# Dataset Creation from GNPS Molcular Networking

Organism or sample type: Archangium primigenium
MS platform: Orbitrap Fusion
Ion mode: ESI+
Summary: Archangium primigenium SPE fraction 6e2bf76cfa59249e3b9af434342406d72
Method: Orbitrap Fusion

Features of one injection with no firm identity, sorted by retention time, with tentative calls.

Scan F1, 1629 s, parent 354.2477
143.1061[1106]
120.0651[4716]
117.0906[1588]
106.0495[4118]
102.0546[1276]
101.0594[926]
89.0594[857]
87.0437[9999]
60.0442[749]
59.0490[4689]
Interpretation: Best ion formula, uncertain: C16H36NO7+. Estimated probability 0.80.

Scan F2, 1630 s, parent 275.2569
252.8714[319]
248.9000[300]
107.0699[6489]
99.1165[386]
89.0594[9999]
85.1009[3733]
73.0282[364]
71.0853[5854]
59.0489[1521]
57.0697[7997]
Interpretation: Likely 2-(2-dodecoxyethoxy)ethanol, CCCCCCCCCCCCOCCOCCO or a close isomer (C16H34O3, [M+H]+). Class: Organooxygen compounds. Estimated probability 0.77.
Candidates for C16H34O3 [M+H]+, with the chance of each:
2-(2-dodecoxyethoxy)ethanol, CCCCCCCCCCCCOCCOCCO 0.77
not listed 0.23

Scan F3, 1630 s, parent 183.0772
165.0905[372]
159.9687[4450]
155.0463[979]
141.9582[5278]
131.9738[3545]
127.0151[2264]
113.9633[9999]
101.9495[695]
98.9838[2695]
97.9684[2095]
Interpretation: Neutral losses: C4H8 to 127.0151. Best ion formula, uncertain: C6H16O4P+. Much of the strong signal is not assigned to this ion.

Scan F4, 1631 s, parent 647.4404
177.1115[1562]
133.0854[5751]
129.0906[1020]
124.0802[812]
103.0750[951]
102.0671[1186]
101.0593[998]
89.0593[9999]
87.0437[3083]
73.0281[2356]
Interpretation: By mass alone: 129.0906 C7H13O2+, 103.0750 C5H11O2+, 101.0593 C5H9O2+, 89.0593 C4H9O2+, 87.0437 C4H7O2+, 73.0281 C3H5O2+. Often a marker: 89.0593 (polyethylene glycol unit); isomers are possible.

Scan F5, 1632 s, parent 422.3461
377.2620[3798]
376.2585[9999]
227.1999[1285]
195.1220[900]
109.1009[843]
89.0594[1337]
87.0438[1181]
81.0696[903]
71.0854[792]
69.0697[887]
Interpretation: Best ion formula, uncertain: C22H48NO6+. The call may need more than this one scan. Much of the strong signal is not assigned to this ion.

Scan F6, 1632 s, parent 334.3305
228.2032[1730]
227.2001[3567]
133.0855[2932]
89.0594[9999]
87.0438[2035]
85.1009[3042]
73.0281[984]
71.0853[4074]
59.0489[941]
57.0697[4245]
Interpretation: C19H44NO3+; most likely C19H40O3 as [M+NH4]+. No structure assigned. Estimated probability 0.80.
Candidates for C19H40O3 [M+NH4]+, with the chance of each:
2-(2-pentadecoxyethoxy)ethanol, CCCCCCCCCCCCCCCOCCOCCO 0.46
not listed 0.54

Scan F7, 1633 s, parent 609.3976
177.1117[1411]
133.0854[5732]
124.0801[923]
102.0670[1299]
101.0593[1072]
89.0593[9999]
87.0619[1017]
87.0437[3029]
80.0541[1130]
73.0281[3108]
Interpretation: By mass alone: 101.0593 C5H9O2+, 89.0593 C4H9O2+, 87.0437 C4H7O2+, 73.0281 C3H5O2+. Often a marker: 89.0593 (polyethylene glycol unit); isomers are possible. Tentative formulas, best first: C34H57O9+ (score 0.58, explains 80%). If right, neutral C34H56O9, [M+H]+.

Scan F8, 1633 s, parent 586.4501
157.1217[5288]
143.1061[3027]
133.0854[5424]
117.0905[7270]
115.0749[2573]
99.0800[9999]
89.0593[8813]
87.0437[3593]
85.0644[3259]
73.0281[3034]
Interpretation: Best ion formula, uncertain: C29H64NO10+. Estimated probability 0.52.

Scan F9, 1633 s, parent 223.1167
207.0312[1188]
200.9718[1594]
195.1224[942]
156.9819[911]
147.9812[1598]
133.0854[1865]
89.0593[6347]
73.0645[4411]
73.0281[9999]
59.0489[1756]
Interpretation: [M+H]+ of C9H18O6; best candidate, uncertain: 2-[2-[2-(2-hydroxyethoxy)ethoxy]ethoxy]ethyl formate, O=COCCOCCOCCOCCO. Estimated probability 0.50.
Candidates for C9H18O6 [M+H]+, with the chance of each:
2-[2-[2-(2-hydroxyethoxy)ethoxy]ethoxy]ethyl formate, O=COCCOCCOCCOCCO 0.50
not listed 0.50

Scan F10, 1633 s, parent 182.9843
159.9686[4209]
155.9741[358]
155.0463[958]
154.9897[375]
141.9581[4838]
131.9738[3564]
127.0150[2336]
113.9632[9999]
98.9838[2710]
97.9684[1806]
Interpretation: Reads as iron adduct ion (FeC5H7N2O2+). Estimated probability 0.93.

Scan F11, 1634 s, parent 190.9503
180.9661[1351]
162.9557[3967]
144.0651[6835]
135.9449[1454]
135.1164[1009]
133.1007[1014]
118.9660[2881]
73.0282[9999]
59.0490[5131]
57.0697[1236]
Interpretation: Neutral losses: CO to 162.9557.

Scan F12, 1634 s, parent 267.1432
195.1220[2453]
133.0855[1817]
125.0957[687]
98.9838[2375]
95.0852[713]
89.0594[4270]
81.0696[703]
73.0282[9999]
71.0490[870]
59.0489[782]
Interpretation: C11H23O7+; most likely C11H22O7 as [M+H]+. No structure assigned. Estimated probability 0.81.

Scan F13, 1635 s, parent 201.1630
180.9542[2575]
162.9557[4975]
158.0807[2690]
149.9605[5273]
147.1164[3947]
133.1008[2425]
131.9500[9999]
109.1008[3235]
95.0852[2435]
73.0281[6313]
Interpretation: Best ion formula, uncertain: C15H21+. The call may need more than this one scan. Much of the strong signal is not assigned to this ion.

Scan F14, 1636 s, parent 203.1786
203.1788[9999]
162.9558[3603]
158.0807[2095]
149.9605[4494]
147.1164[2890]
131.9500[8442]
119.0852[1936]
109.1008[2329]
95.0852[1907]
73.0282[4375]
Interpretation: Neutral losses: C4H8 to 147.1164. Ion formula C15H23+; adduct and structure open. Much of the strong signal is not assigned to this ion.

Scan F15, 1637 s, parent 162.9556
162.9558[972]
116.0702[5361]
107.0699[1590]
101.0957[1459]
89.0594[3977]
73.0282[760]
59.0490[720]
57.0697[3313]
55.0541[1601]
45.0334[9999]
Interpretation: Unknown.
